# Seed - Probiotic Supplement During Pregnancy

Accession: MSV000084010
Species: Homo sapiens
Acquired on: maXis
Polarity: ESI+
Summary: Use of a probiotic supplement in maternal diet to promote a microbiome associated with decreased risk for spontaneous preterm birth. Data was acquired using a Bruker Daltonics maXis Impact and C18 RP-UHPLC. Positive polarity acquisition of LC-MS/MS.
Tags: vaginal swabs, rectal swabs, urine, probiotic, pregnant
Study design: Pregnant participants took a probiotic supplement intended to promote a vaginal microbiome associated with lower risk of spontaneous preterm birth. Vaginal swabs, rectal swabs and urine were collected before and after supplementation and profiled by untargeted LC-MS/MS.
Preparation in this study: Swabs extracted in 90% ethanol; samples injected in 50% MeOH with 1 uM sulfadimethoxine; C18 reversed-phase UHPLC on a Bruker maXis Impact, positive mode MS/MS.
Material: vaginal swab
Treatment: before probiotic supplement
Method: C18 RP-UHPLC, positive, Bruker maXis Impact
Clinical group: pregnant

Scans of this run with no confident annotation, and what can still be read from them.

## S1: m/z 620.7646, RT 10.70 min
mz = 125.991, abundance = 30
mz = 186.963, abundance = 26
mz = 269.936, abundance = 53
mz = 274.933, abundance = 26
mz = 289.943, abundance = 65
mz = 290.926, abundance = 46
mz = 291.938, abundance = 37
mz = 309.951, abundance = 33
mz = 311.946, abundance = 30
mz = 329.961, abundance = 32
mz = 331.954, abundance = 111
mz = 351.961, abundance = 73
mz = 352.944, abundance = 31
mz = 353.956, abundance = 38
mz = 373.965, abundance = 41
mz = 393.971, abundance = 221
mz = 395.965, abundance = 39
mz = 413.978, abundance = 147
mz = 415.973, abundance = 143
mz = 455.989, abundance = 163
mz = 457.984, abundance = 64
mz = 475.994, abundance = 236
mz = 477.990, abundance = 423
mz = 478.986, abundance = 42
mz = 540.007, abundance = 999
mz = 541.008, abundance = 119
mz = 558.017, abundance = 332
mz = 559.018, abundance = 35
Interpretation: Likely inorganic or metal-containing ion.

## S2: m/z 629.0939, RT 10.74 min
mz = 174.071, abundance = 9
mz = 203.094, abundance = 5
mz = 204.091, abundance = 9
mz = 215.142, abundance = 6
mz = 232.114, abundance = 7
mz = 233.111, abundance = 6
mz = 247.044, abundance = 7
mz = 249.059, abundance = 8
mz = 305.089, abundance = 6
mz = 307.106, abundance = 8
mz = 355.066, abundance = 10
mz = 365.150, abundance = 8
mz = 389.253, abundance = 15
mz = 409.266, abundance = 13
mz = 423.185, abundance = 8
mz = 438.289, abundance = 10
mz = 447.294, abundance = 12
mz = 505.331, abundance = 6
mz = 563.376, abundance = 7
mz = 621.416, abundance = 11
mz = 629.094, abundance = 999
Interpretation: Likely siloxane background ion. This scan alone may not settle the call.

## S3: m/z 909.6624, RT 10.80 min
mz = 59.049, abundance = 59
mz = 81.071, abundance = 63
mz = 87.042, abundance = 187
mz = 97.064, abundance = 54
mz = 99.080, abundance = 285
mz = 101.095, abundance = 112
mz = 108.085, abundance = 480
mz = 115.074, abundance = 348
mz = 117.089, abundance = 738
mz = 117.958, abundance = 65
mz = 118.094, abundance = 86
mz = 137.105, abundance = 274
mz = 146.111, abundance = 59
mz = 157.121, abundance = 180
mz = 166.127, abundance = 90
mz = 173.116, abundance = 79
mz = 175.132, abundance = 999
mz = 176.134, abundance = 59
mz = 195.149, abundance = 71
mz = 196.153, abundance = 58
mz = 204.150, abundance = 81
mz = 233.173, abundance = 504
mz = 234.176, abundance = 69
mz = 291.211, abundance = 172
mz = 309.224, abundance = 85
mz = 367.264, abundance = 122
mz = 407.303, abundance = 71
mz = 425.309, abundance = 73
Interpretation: Fragments with one fitting formula: 81.071 C6H9+, 59.049 C3H7O+.

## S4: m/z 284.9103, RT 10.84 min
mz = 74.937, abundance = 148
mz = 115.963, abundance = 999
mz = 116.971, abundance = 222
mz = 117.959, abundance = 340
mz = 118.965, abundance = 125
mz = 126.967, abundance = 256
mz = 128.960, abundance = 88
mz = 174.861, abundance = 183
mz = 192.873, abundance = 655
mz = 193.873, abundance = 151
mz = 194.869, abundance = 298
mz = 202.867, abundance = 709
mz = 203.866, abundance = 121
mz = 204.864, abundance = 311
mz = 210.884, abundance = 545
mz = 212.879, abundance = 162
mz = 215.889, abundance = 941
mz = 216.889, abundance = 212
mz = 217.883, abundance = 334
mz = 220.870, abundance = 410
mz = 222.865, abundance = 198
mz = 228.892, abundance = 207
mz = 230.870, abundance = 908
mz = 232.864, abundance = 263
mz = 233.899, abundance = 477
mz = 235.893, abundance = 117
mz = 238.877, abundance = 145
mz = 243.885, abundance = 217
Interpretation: Likely inorganic or metal-containing ion.

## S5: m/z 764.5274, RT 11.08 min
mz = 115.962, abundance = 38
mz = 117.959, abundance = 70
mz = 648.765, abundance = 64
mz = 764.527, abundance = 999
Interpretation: Ion formula probably C43H75NO8P+. This scan alone may not settle the call.

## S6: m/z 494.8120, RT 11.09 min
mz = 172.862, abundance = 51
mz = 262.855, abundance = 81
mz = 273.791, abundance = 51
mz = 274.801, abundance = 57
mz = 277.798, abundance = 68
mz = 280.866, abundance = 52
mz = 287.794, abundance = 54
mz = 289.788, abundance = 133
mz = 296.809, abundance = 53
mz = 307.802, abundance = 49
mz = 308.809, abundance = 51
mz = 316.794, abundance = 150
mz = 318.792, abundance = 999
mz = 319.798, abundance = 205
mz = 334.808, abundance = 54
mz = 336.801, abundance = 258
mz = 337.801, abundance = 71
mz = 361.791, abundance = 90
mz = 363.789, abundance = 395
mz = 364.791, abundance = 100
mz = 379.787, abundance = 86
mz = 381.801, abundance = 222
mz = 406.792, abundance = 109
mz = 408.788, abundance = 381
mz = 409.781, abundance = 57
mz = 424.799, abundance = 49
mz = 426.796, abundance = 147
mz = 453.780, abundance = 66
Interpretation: Likely inorganic or metal-containing ion.

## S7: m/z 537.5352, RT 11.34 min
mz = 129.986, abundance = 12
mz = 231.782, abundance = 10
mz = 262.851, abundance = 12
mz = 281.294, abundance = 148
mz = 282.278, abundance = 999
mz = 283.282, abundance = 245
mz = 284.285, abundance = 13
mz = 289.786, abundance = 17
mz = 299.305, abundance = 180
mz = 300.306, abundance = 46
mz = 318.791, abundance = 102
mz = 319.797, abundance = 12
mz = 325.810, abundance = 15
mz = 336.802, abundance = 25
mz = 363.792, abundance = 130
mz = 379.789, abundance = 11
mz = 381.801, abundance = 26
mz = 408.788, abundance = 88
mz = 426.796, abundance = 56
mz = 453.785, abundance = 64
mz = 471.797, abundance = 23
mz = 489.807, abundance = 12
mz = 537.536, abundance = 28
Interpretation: [M+H]+ of C34H68N2O2; a weak lead is N-[2-(hexadecanoylamino)ethyl]hexadecanamide, CCCCCCCCCCCCCCCC(=O)NCCNC(=O)CCCCCCCCCCCCCCC or something close to it. Likely class: Fatty Acyls. This scan alone may not settle the call.
Chance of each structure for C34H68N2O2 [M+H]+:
- N-[2-(hexadecanoylamino)ethyl]hexadecanamide, CCCCCCCCCCCCCCCC(=O)NCCNC(=O)CCCCCCCCCCCCCCC (0.68)
- not listed (0.32)
Peaks:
- 537.536: C34H69N2O2+ precursor
- 299.305: C18H39N2O+
- 282.278: C18H36NO+
- 281.294: C18H37N2+

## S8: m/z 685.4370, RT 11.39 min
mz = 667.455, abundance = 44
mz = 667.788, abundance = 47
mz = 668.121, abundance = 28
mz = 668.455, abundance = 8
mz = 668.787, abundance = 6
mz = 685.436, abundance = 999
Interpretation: Ion formula probably C42H63NaO4P+. This ion alone may not settle the call.
